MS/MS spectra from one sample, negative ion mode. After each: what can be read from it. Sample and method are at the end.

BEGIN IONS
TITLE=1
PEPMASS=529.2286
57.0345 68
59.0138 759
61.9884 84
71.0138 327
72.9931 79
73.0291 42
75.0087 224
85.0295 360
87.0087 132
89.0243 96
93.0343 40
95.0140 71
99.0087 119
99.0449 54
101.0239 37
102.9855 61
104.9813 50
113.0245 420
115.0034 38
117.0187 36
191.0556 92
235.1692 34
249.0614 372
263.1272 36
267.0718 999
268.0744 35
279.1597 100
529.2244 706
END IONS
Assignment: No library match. Formula: undetermined. Low-mass fragments fit 113.0245 C5H5O3-, 99.0087 C4H3O3-, 95.0140 C5H3O2-, 89.0243 C3H5O3-, 87.0087 C3H3O3-, 85.0295 C4H5O2-, 75.0087 C2H3O3-, 72.9931 C2HO3-, 71.0138 C3H3O2-, 59.0138 C2H3O2-, 57.0345 C3H5O-. Possible markers: 113.0245 (hexuronic acid or hexose fragment). CE 27.5.

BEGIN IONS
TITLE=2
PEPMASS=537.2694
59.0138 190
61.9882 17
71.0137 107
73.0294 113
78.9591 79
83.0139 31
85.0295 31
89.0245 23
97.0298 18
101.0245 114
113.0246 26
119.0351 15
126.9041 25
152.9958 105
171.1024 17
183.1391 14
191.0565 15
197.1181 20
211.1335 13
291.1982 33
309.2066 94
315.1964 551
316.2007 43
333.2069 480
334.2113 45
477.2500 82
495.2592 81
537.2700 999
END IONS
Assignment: The ion is C28H41O10-. CE 27.5.

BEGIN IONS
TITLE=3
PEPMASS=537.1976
109.0296 128 C6H5O2-
121.0290 48 C7H5O2-
122.0376 87
136.0167 127 C7H4O3-•
146.0372 83
149.0244 147 C8H5O3-
150.0323 549 C8H6O3-•
151.0402 133 C8H7O3-
164.0478 75
165.0557 633 C9H9O3-
175.0403 58 C10H7O3-
176.0478 54
179.0713 123 C10H11O3-
189.0555 48 C11H9O3-
190.0642 44
191.0714 64 C11H11O3-
195.0663 512 C10H11O4-
267.0659 65
279.0663 98 C17H11O4-
294.0899 50
297.1135 118 C18H17O4-
312.1005 157 C18H16O5-•
327.1236 999
328.1274 62
345.1344 95 C19H21O6- (loss of C7H12O6)
357.1342 206
375.1444 101
447.1425 74
END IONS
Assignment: The ion is C26H33O12-. Class: Lignan glycosides. (p = 1.00). CE 27.5.

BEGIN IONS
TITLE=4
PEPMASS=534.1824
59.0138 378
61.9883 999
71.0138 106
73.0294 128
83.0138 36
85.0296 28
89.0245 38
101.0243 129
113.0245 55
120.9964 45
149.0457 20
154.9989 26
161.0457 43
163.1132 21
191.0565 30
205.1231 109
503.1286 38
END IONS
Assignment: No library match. Formula candidates: C22H32NO14- (score 0.90, explains 90%). Assuming C22H32NO14-: fragments: 205.1231 C13H17O2-, 161.0457 C6H9O5-, 113.0245 C5H5O3-, 101.0243 C4H5O3-, 73.0294 C3H5O2-, 71.0138 C3H3O2-, 59.0138 C2H3O2-. CE 27.5.

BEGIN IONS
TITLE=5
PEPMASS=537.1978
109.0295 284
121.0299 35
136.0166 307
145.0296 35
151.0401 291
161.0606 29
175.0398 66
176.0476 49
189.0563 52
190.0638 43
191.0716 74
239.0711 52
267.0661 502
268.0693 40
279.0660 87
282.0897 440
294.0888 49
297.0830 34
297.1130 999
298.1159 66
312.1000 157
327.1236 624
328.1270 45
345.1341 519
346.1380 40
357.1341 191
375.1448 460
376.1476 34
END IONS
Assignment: The ion is C26H33O12-. CE 27.5.

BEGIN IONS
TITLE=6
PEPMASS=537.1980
59.0138 858 C2H3O2-
61.9882 64
71.0138 469 C3H3O2-
85.0295 116 C4H5O2-
89.0244 688 C3H5O3-
101.0244 264 C4H5O3-
113.0244 240 C5H5O3-
119.0349 258 C4H7O4-
121.0296 55 C7H5O2-
122.0375 133 C7H6O2-•
146.0371 104 C9H6O2-•
149.0244 273 C8H5O3-
150.0322 999 C8H6O3-•
161.0453 68 C6H9O5-
162.0325 160 C9H6O3-•
164.0479 166 C9H8O3-•
165.0557 992 C9H9O3-
177.0560 126 C10H9O3-
179.0559 181 C6H11O6-
179.0714 118 C10H11O3-
180.0426 90
181.1234 145 C11H17O2-
191.0561 60 C7H11O6-
195.0661 730 C10H11O4-
225.1133 366 C12H17O4-
327.1234 259
339.1227 72
405.1758 331
END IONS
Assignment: Tentatively COc1cc(C(O)C(COC2OC(CO)C(O)C(O)C2O)Oc2ccc(C=CCO)cc2OC)ccc1O or a related isomer (C26H34O12, [M-H]-). (p = 0.50). CE 27.5.

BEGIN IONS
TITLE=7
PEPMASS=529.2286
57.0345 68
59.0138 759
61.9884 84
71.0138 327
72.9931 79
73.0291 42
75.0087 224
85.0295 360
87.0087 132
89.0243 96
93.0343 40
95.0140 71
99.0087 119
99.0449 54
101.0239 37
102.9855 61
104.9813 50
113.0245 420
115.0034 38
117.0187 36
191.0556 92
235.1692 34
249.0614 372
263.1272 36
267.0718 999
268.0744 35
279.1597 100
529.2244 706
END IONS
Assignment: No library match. Formula: undetermined. Low-mass fragments fit 113.0245 C5H5O3-, 99.0087 C4H3O3-, 95.0140 C5H3O2-, 89.0243 C3H5O3-, 87.0087 C3H3O3-, 85.0295 C4H5O2-, 75.0087 C2H3O3-, 72.9931 C2HO3-, 71.0138 C3H3O2-, 59.0138 C2H3O2-, 57.0345 C3H5O-. Possible markers: 113.0245 (hexuronic acid or hexose fragment). CE 27.5.

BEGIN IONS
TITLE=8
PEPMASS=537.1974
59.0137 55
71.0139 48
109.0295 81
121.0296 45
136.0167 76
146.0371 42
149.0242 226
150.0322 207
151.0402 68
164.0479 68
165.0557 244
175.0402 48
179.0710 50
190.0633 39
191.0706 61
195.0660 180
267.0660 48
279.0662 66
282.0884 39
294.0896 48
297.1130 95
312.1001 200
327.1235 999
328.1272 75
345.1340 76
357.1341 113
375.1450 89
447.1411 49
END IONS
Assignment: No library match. Formula: undetermined. Neutral losses: C6H12O6 to 357.1341. Low-mass fragments fit 151.0402 C8H7O3-, 109.0295 C6H5O2-, 59.0137 C2H3O2-. CE 27.5.

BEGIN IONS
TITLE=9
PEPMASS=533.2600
59.0138 807 C2H3O2-
61.9883 153
71.0100 67
71.0139 284 C3H3O2-
73.0297 48 C3H5O2-
78.9594 49
83.0139 77 C4H3O2-
85.0296 159 C4H5O2-
87.0087 58 C3H3O3-
93.0346 91 C6H5O-
96.9604 59
99.0087 56 C4H3O3-
99.0454 35
101.0244 165 C4H5O3-
113.0245 60 C5H5O3-
120.9971 42
173.0453 123 C7H9O5-
191.0558 300 C7H11O6-
206.0638 35
241.8935 42
257.8830 38
309.2090 47 C18H29O4-
355.3202 37
429.2504 233 C22H37O8- (loss of C3H4O4)
447.2592 532
462.1771 38
489.2701 999
490.2761 81
END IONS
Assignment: The ion is C25H41O12-. (p = 0.98). CE 27.5.

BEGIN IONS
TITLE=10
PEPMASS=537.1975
59.0138 493 C2H3O2-
71.0138 480 C3H3O2-
73.0294 60 C3H5O2-
83.0137 46 C4H3O2-
85.0294 141 C4H5O2-
87.0087 30
89.0244 466 C3H5O3-
95.0139 34
101.0244 223 C4H5O3-
113.0246 204 C5H5O3-
119.0350 183 C4H7O4-
121.0295 51 C7H5O2-
122.0374 134 C7H6O2-•
143.0350 50 C6H7O4-
149.0243 562 C8H5O3-
150.0323 819 C8H6O3-•
161.0453 121 C6H9O5-
164.0480 160 C9H8O3-•
165.0557 747 C9H9O3-
179.0563 197 C6H11O6-
180.0426 59
195.0662 393 C10H11O4-
283.0969 46
312.1001 151
327.1235 999
328.1285 83
489.1764 127
537.1976 203 C26H33O12- (precursor)
END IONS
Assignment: The ion is C26H33O12-. (p = 1.00). CE 27.5.

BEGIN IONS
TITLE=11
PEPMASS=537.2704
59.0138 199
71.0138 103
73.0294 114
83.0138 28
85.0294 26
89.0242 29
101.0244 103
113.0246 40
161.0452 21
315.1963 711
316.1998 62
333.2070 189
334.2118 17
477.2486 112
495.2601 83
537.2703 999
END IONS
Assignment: The ion is C28H41O10-. CE 27.5.

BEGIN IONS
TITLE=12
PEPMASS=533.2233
59.0138 999 C2H3O2-
71.0137 419 C3H3O2-
72.9931 72 C2HO3-
73.0294 338 C3H5O2-
79.9572 52
83.0139 60 C4H3O2-
85.0294 99 C4H5O2-
87.0086 112 C3H3O3-
89.0243 171 C3H5O3-
96.9601 140
97.9479 60
98.9557 74
99.0087 48 C4H3O3-
101.0243 364 C4H5O3-
105.0194 218 C3H5O4-
113.0244 170 C5H5O3-
122.0374 242 C7H6O2-•
149.0610 90 C9H9O2-
161.0455 71 C6H9O5-
166.0634 81
191.0557 72
191.1073 175
249.1490 116
267.1602 231 C15H23O4-
306.0749 48
411.2024 250
429.2122 534
471.2227 490
END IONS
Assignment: Best ion formula, uncertain: C24H37O13-. (p = 0.83). CE 27.5.

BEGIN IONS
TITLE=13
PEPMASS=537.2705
57.0183 6
59.0139 37 C2H3O2-
71.0137 19 C3H3O2-
73.0292 5 C3H5O2-
83.0138 10 C4H3O2-
85.0296 10 C4H5O2-
89.0241 5 C3H5O3-
96.9604 5
101.0242 15 C4H5O3-
113.0244 5 C5H5O3-
199.1545 5
333.2081 10 C20H29O4-
334.2192 5
477.2471 39
477.3060 6
478.2501 5
537.2701 999 C28H41O10- (precursor)
END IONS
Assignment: The ion is C28H41O10-. Class: Prenol lipids. (p = 0.99). CE 27.5.

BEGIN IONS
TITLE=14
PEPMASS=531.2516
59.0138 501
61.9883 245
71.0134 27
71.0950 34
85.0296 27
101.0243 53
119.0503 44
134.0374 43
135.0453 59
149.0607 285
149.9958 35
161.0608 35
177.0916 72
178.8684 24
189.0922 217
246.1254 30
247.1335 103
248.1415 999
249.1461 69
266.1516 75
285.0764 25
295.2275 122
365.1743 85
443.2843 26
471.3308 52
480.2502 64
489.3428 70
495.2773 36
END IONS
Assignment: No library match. Formula candidates: C19H39N4O13- (score 0.17, explains 82%). Low-mass fragments fit 101.0243 C4H5O3-, 59.0138 C2H3O2-. CE 27.5.

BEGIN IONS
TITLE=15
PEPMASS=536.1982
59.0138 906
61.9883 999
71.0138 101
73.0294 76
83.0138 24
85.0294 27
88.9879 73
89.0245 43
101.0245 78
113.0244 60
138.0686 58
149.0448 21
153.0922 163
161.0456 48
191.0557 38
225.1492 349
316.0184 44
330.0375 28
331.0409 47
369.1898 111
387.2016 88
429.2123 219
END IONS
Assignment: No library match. Formula: undetermined. Low-mass fragments fit 113.0244 C5H5O3-, 101.0245 C4H5O3-, 73.0294 C3H5O2-, 71.0138 C3H3O2-, 59.0138 C2H3O2-. CE 27.5.

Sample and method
Organism listed for the study: Helianthus annuus
MS platform: Q Exactive
Title: Reference metabolome of Helianthus annuus, several tissues, redundant spectra removed
